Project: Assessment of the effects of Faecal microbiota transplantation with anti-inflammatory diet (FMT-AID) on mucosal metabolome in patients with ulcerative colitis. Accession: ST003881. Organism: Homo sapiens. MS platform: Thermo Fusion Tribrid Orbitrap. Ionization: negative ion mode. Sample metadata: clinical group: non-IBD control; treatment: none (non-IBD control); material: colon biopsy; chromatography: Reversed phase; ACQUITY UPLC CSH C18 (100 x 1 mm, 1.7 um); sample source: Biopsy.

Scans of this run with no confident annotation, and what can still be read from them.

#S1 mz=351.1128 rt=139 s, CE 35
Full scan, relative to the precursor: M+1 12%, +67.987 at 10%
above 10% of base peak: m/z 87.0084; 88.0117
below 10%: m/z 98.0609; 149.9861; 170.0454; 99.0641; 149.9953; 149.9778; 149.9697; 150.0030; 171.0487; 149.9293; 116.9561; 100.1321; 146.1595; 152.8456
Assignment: Ion C13H20NO10-, likely [M-H]- of C13H21NO10; structure open. Likely class: Organooxygen compounds. What was isolated is the M+1 isotope of that ion. Estimated probability 0.90.

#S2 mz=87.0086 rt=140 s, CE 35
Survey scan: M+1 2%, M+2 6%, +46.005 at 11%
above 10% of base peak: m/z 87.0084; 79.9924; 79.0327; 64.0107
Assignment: Ion formula probably C3H3O3-. This scan alone may not settle the call.

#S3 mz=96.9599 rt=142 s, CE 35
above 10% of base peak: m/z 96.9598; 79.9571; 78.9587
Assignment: The ion is HO4S-. May be an in-source fragment. Estimated probability 0.98.

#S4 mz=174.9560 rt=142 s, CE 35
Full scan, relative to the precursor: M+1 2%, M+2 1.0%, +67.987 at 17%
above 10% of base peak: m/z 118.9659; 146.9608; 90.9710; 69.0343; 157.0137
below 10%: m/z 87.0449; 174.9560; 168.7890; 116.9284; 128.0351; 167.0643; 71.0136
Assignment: Reads as calcium adduct ion (CaC3H3O6-). Estimated probability 0.89.

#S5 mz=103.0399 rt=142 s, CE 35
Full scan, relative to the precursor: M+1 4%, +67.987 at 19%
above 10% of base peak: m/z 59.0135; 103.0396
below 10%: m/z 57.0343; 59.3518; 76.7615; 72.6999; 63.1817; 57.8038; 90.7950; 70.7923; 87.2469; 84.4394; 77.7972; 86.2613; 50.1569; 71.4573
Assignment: The ion is C4H7O3-. Estimated probability 1.00.
Annotated peaks: 103.0396 = C4H7O3- precursor; 59.0135 = C2H3O2- loss of C2H4O; 57.0343 = C3H5O- loss of CH2O2

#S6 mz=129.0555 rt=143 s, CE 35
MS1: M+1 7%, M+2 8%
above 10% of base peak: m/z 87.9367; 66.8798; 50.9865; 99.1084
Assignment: The ion is C6H9O3-. This scan alone may not settle the call. Some main peaks are unassigned, so the spectrum may be mixed.

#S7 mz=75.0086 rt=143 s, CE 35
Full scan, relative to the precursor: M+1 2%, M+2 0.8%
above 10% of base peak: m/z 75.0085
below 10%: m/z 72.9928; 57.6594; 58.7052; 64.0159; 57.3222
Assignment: The ion is C2H3O3-. This scan alone may not settle the call.

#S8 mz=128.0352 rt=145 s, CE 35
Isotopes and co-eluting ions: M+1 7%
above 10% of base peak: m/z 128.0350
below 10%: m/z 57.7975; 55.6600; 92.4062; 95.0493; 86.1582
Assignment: The ion is C5H6NO3-. This scan alone may not settle the call.
